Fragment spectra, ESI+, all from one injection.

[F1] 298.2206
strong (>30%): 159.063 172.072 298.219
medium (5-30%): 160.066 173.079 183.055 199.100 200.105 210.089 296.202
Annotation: Ion C20H28NO+, likely [M+H]+ of C20H27NO; structure open. Retention 4.3 min.

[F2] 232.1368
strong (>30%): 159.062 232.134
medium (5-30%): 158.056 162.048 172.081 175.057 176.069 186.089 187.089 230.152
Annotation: Likely calcium adduct ion: CaC13H22N+. This scan alone may not settle the call. Retention 3.4 min.

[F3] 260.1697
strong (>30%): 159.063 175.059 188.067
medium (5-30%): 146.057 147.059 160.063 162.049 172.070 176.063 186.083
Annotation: Likely calcium adduct ion: CaC15H26N+. This scan alone may not settle the call. Retention 3.7 min.

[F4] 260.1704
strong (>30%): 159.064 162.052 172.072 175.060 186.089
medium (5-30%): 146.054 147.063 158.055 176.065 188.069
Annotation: Likely calcium adduct ion: CaC15H26N+. Retention 3.8 min.

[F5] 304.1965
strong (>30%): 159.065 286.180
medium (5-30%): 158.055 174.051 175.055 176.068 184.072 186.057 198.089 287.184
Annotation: Likely calcium adduct ion: CaC17H30NO+. Retention 4.0 min.

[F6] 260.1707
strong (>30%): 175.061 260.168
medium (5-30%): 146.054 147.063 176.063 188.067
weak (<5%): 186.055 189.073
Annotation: Likely calcium adduct ion: CaC15H26N+. This scan alone may not settle the call. Retention 4.1 min.

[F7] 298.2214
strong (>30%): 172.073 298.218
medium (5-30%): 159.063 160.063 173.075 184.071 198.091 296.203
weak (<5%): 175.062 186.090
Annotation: Ion C20H28NO+, likely [M+H]+ of C20H27NO; structure open. Retention 4.5 min.

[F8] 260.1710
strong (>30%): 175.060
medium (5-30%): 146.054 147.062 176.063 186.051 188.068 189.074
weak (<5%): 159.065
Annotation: Likely calcium adduct ion: CaC15H26N+. This scan alone may not settle the call. Retention 4.1 min.

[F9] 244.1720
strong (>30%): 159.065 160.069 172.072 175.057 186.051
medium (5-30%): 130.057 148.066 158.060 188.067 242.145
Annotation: Tentative composition C16H22NO+. This scan alone may not settle the call. Retention 4.0 min.

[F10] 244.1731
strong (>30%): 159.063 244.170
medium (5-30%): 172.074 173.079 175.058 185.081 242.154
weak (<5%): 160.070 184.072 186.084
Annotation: Tentative composition C16H22NO+. This scan alone may not settle the call. Retention 3.8 min.

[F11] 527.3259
strong (>30%): 270.185 272.201
medium (5-30%): 186.086 211.127 258.158 271.190 286.174 357.191 381.260 [C20H38NaO5+] 527.329
Annotation: [M+Na]+ of C26H48O9; a weak lead is Rha-C10-C10, CCCCCCCC(CC(=O)O)OC(=O)CC(CCCCCCC)OC1OC(C)C(O)C(O)C1O or something close to it. This scan alone may not settle the call. Retention 4.3 min.
Possible structures for C26H48O9 [M+Na]+ (probability): Rha-C10-C10, CCCCCCCC(CC(=O)O)OC(=O)CC(CCCCCCC)OC1OC(C)C(O)C(O)C1O 32%; none of these 68%

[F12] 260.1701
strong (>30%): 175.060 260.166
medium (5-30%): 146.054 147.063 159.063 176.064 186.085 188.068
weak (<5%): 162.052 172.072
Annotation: Likely calcium adduct ion: CaC15H26N+. Retention 3.9 min.

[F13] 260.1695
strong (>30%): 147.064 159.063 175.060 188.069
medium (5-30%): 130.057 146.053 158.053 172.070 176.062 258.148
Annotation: Likely calcium adduct ion: CaC15H26N+. This scan alone may not settle the call. Retention 3.5 min.

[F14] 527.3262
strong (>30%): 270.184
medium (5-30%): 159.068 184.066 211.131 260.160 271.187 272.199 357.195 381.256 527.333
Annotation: [M+Na]+ of C26H48O9; a weak lead is Rha-C10-C10, CCCCCCCC(CC(=O)O)OC(=O)CC(CCCCCCC)OC1OC(C)C(O)C(O)C1O or something close to it. This scan alone may not settle the call. Retention 4.2 min.
Possible structures for C26H48O9 [M+Na]+ (probability): Rha-C10-C10, CCCCCCCC(CC(=O)O)OC(=O)CC(CCCCCCC)OC1OC(C)C(O)C(O)C1O 37%; none of these 63%

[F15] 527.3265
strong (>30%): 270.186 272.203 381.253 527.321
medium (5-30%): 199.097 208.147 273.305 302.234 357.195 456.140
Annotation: Tentative composition C26H48NaO9+. This scan alone may not settle the call. Some main peaks are unassigned, so the spectrum may be mixed. Retention 4.4 min.

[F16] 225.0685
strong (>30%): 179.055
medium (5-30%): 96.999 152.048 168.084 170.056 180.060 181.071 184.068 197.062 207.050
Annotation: Tentative composition C13H9N2O2+. This scan alone may not settle the call. Some main peaks are unassigned, so the spectrum may be mixed. Retention 3.5 min.

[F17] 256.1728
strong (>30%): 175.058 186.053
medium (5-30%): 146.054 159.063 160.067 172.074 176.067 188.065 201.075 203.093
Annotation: Likely calcium adduct ion: CaC13H28O2+. Retention 4.3 min.

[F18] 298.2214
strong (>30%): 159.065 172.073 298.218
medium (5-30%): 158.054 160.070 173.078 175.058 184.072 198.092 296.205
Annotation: Ion C20H28NO+, likely [M+H]+ of C20H27NO; structure open. Retention 4.4 min.

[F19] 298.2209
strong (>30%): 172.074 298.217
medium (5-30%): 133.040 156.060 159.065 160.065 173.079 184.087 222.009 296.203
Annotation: Tentative composition C20H28NO+. Retention 4.3 min.

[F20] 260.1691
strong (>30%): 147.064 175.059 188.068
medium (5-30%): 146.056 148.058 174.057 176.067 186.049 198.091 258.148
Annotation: Likely calcium adduct ion: CaC15H26N+. This scan alone may not settle the call. Retention 4.5 min.

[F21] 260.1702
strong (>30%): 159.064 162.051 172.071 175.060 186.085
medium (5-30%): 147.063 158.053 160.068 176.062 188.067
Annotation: Likely calcium adduct ion: CaC15H26N+. Retention 3.8 min.

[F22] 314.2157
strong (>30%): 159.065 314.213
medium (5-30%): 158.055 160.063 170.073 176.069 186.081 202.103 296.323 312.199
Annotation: Tentative composition C20H28NO2+. This scan alone may not settle the call. Some main peaks are unassigned, so the spectrum may be mixed. Retention 4.3 min.

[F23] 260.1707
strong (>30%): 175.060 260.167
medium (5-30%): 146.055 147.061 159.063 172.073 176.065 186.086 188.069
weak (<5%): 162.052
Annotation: Likely calcium adduct ion: CaC15H26N+. Retention 4.0 min.

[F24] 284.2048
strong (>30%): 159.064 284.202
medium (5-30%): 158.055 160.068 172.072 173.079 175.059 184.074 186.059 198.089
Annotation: Tentative composition C19H26NO+. This scan alone may not settle the call. Retention 4.5 min.

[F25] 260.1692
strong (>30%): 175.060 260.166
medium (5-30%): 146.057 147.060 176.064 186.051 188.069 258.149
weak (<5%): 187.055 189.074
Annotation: Likely calcium adduct ion: CaC15H26N+. Retention 4.4 min.

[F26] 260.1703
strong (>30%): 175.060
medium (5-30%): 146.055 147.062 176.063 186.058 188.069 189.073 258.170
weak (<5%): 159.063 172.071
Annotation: Likely calcium adduct ion: CaC15H26N+. This scan alone may not settle the call. Retention 4.1 min.

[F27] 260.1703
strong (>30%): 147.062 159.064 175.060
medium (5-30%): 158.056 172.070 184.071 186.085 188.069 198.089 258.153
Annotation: Likely calcium adduct ion: CaC15H26N+. This scan alone may not settle the call. Retention 3.9 min.

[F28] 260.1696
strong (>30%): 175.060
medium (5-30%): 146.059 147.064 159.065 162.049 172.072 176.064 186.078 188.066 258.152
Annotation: Likely calcium adduct ion: CaC15H26N+. This scan alone may not settle the call. Retention 3.5 min.

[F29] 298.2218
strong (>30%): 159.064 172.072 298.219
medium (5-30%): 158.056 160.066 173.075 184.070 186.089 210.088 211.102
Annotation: Tentative composition C20H28NO+. Some main peaks are unassigned, so the spectrum may be mixed. Retention 4.5 min.

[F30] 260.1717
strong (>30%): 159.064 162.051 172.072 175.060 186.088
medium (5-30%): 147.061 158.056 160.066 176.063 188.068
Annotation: Likely calcium adduct ion: CaC15H26N+. This scan alone may not settle the call. Retention 4.0 min.

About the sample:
Species: Pseudomonas aeruginosa
Instrument: microTOF LC
Run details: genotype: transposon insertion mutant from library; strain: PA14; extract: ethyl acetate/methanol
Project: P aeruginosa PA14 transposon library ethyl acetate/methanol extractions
Tags: proteomics
Accession: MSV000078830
